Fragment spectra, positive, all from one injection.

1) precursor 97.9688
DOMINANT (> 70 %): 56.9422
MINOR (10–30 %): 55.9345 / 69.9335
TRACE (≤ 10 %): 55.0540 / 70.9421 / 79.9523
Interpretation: Reads as inorganic or metal-containing ion. Confidence 0.80.

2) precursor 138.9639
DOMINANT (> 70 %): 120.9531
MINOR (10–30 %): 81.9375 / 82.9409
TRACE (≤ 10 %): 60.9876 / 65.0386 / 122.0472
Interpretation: Reads as inorganic or metal-containing ion. Confidence 0.80.

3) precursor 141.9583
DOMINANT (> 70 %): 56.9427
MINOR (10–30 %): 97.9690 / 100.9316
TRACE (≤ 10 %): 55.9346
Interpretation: Reads as inorganic or metal-containing ion. Confidence 0.80.

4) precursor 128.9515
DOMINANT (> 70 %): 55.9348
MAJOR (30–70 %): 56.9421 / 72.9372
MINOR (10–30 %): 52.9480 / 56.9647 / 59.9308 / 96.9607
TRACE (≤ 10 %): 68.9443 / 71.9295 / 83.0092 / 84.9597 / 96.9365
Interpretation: Reads as inorganic or metal-containing ion. Confidence 0.80.

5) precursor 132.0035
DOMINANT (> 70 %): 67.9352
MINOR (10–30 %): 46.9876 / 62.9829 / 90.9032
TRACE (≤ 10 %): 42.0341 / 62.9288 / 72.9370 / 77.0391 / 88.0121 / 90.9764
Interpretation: Reads as inorganic or metal-containing ion. Confidence 0.80.

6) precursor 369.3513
DOMINANT (> 70 %): 95.0862 [C7H11+] / 135.1158 [C10H15+] / 147.1164 [C11H15+] / 369.3497 [C27H45+ precursor]
MAJOR (30–70 %): 107.0856 [C8H11+] / 109.1015 [C8H13+] / 133.1015 [C10H13+] / 161.1317 [C12H17+] / 243.2093 [C18H27+]
MINOR (10–30 %): 67.0523 / 71.0849 [C5H11+] / 83.0852 [C6H11+] / 85.1015 [C6H13+] / 105.0702 [C8H9+] / 111.1162 [C8H15+] / 149.1306 / 175.1475 [C13H19+] / 215.1813
Interpretation: [M+H-2H2O]+ of C27H48O2; a weak lead is 5-beta-cholestan-3-beta,6-beta-diol, CC(C)CCCC(C)C1CCC2C3CC(O)C4CC(O)CCC4(C)C3CCC12C or something close to it. Confidence 0.65.
Ranked candidates: Cholesterol, CC(C)CCCC(C)C1CCC2C3CC=C4CC(O)CCC4(C)C3CCC12C as [M+H-H2O]+ 30% | 5-beta-cholestan-3-beta,6-beta-diol, CC(C)CCCC(C)C1CCC2C3CC(O)C4CC(O)CCC4(C)C3CCC12C as [M+H-2H2O]+ 5% | not listed 65%

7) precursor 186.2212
DOMINANT (> 70 %): 186.2209 [C12H28N+ precursor]
MAJOR (30–70 %): 57.0700 [C4H9+] / 130.1597 [C8H20N+]
MINOR (10–30 %): 72.9366 / 74.0955 [C4H12N+]
TRACE (≤ 10 %): 41.0389 [C3H5+] / 44.0497 [C2H6N+] / 68.9802 / 84.9698 / 112.0735 / 112.9516 / 128.1396 / 135.9115 / 140.1163 / 141.9576 / 144.8936
Interpretation: Best ion formula, uncertain: C12H28N+. This spectrum alone may not be enough to confirm it. Confidence 0.84.

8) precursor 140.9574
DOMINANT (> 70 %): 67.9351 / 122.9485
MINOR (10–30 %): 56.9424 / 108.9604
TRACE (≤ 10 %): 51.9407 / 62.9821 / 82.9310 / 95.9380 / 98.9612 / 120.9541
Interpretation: Reads as inorganic or metal-containing ion. Confidence 0.80.

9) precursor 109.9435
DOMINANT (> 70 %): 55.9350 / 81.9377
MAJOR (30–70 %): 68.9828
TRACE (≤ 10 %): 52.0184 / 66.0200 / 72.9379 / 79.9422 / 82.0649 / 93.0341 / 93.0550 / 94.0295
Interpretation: Reads as inorganic or metal-containing ion. Confidence 0.80.

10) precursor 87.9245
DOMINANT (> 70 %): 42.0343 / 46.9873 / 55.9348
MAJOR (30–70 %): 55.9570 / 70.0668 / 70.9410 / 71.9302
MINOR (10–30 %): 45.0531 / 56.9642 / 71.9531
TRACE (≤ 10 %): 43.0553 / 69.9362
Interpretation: Reads as inorganic or metal-containing ion. Confidence 0.80.

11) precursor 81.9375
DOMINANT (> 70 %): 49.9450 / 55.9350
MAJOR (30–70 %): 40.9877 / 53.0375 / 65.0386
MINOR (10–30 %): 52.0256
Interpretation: Reads as inorganic or metal-containing ion. A better scan would help confirm this. Confidence 0.78.

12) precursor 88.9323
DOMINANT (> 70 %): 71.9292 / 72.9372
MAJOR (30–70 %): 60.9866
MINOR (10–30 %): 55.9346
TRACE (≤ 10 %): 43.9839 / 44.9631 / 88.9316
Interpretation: Reads as inorganic or metal-containing ion. Confidence 0.80.

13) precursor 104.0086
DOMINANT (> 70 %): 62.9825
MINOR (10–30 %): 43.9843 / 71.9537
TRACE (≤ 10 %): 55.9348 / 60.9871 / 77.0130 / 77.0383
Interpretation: Reads as inorganic or metal-containing ion. Confidence 0.80.

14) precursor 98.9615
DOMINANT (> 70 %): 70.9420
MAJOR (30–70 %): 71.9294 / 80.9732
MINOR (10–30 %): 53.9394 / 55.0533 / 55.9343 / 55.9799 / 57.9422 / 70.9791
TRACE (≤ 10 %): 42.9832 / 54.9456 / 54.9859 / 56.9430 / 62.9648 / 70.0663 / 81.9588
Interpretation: Reads as inorganic or metal-containing ion. Confidence 0.80.

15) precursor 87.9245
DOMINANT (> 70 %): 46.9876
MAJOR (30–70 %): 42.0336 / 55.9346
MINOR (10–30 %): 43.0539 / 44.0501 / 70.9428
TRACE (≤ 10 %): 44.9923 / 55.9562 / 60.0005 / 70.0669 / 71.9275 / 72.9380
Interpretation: Reads as inorganic or metal-containing ion. Confidence 0.80.

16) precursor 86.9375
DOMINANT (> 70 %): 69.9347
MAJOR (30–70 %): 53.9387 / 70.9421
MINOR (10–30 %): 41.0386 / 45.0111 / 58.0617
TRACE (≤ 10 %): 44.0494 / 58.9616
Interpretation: No confident formula. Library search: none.

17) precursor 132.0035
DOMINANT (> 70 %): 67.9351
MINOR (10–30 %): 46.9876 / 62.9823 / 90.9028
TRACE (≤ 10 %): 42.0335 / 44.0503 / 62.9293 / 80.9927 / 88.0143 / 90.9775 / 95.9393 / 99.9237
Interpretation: Reads as inorganic or metal-containing ion. Confidence 0.80.

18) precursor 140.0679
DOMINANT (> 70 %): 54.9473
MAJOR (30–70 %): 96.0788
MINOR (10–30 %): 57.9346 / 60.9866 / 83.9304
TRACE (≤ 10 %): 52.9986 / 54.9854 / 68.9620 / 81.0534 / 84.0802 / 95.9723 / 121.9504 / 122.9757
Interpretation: Best ion formula, uncertain: C5H11NNaO2+. This spectrum alone may not be enough to confirm it. Some main peaks are unassigned, so the spectrum may be mixed.

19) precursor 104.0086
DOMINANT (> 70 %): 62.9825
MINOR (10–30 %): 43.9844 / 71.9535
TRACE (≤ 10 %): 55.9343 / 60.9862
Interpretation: Reads as inorganic or metal-containing ion. Confidence 0.80.

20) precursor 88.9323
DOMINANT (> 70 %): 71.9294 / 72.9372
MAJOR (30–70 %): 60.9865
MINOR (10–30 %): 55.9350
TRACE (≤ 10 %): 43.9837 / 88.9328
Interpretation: Reads as inorganic or metal-containing ion. Confidence 0.80.

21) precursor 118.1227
DOMINANT (> 70 %): 59.0736
MAJOR (30–70 %): 44.0501 [C2H6N+] / 58.0655 [C3H8N+] / 72.0813 [C4H10N+]
MINOR (10–30 %): 45.0344 [C2H5O+] / 71.9288 / 72.9371 / 74.0963 [C4H12N+] / 100.1122 [C6H14N+] / 118.1221 [C6H16NO+ precursor]
TRACE (≤ 10 %): 46.0650 [C2H8N+] / 55.9344 / 67.9354 / 73.9385 / 73.9895 / 89.9394 / 91.0540
Interpretation: [M+H]+ of C6H15NO, probably N,N-Diethylethanolamine, CCN(CC)CCO. Confidence 0.83.
Ranked candidates for C6H15NO [M+H]+: N,N-Diethylethanolamine, CCN(CC)CCO 83% | not listed 17%

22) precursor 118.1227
DOMINANT (> 70 %): 58.0655 [C3H8N+] / 59.0732
MAJOR (30–70 %): 44.0501 [C2H6N+] / 45.0341 [C2H5O+] / 72.0809 [C4H10N+] / 72.9369
MINOR (10–30 %): 71.9294 / 74.0963 [C4H12N+] / 100.1123 [C6H14N+] / 118.1221 [C6H16NO+ precursor]
TRACE (≤ 10 %): 46.0653 [C2H8N+] / 56.9349 / 58.9422 / 67.9354 / 73.9368 / 89.9334
Interpretation: [M+H]+ of C6H15NO, probably N,N-Diethylethanolamine, CCN(CC)CCO. Confidence 0.79.
Ranked candidates for C6H15NO [M+H]+: N,N-Diethylethanolamine, CCN(CC)CCO 79% | not listed 21%

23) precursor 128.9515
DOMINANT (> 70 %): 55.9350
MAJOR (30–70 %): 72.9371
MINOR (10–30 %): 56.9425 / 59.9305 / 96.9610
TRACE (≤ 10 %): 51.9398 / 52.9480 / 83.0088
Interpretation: Reads as inorganic or metal-containing ion. Confidence 0.80.

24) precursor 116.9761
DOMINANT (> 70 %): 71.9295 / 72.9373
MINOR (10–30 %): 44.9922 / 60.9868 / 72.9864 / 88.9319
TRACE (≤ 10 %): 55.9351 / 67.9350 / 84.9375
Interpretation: Reads as inorganic or metal-containing ion. Confidence 0.80.

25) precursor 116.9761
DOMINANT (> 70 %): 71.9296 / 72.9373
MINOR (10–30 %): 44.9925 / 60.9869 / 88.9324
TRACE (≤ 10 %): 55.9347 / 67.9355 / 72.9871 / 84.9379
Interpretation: Reads as inorganic or metal-containing ion. Confidence 0.80.

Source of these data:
Source: Homo sapiens
MS platform: 6545 Q-TOF LC/MS
Study: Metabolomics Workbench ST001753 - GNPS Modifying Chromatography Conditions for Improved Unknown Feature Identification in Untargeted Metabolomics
Tags: GNPS
